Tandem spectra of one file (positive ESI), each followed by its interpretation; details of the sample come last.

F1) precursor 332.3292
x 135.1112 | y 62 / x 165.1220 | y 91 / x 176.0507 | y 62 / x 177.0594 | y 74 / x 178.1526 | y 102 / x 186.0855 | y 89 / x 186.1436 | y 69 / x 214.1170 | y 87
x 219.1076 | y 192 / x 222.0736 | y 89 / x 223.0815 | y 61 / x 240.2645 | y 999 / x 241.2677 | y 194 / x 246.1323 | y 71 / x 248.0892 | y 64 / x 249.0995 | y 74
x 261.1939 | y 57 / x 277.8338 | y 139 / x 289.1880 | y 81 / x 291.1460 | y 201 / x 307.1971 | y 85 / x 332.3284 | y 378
Tentative composition C23H42N+. Much of the strong signal is not assigned to this ion. Retention 8.9 min.

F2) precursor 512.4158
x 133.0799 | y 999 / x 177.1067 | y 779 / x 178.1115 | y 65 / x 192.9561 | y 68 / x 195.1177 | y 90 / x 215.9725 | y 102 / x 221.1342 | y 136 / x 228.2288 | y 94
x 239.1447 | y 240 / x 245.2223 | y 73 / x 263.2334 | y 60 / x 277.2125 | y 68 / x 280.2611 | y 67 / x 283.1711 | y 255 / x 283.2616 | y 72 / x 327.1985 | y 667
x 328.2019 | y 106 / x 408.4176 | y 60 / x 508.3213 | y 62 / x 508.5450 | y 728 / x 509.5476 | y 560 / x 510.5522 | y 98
Tentative composition C26H58NO8+. This scan alone may not settle the call. Much of the strong signal is not assigned to this ion. Retention 10.2 min.

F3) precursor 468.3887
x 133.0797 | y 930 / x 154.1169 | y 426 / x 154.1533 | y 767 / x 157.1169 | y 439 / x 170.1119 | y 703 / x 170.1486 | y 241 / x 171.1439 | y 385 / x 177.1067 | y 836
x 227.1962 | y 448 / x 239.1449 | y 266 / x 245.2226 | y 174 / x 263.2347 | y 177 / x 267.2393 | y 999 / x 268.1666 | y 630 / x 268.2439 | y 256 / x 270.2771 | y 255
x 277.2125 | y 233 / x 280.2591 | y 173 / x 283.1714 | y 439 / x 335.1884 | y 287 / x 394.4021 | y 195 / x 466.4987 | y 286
Tentative composition C24H54NO7+. This scan alone may not settle the call. Retention 10.4 min.

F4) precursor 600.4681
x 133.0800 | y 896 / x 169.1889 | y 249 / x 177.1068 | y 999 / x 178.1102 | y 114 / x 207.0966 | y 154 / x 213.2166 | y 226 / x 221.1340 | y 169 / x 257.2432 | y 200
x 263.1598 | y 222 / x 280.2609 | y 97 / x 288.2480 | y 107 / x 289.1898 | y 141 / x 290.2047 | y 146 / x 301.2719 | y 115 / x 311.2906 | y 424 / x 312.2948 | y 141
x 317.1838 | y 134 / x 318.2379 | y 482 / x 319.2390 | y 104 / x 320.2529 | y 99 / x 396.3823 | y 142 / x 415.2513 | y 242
Tentative composition C30H66NO10+. Much of the strong signal is not assigned to this ion. Retention 10.3 min.

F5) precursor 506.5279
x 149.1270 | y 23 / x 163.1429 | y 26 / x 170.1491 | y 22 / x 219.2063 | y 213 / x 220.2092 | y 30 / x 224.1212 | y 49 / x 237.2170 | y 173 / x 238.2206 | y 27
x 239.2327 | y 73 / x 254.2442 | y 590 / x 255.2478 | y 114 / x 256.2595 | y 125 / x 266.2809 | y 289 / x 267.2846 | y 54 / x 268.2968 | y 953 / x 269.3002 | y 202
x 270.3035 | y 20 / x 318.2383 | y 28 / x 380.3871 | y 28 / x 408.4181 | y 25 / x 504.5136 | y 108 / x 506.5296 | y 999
Tentative composition C34H68NO+. Much of the strong signal is not assigned to this ion. Retention 10.3 min.

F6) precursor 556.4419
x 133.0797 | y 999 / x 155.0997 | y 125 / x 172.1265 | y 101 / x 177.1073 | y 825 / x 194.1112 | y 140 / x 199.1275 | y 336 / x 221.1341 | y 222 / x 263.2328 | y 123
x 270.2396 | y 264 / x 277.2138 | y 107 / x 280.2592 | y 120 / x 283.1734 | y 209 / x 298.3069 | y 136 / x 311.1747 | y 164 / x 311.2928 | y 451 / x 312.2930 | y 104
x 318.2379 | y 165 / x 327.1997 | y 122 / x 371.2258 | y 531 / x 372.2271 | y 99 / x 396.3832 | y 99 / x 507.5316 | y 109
Tentative composition C28H62NO9+. This scan alone may not settle the call. Much of the strong signal is not assigned to this ion. Retention 10.2 min.

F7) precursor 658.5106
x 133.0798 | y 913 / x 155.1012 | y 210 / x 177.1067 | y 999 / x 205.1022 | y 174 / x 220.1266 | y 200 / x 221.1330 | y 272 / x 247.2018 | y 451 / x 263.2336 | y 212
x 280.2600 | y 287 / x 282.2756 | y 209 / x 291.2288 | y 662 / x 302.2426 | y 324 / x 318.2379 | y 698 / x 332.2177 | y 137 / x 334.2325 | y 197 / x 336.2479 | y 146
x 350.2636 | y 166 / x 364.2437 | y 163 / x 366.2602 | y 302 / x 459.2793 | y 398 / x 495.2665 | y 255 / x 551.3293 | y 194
Tentative composition C33H72NO11+. This spectrum alone may not be enough to confirm it. Much of the strong signal is not assigned to this ion. Retention 10.6 min.

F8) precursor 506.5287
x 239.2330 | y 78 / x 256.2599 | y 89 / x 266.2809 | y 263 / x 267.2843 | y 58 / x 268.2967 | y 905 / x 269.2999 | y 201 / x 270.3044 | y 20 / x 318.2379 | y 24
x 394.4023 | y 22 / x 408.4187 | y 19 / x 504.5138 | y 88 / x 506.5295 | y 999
Tentative composition C34H68NO+. Much of the strong signal is not assigned to this ion. Retention 10.7 min.

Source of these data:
Organism or sample type: Aspergillus fumigatus
MS platform: impact II
Sample metadata: strain: CBS144.89; medium: YPD
Dataset: Aspergillus fumigatus CBS144.89 in different media
Tags: Aspergillus fumigatus, Aspergillus, Aspergillus nidulans FGSC A4
Accession: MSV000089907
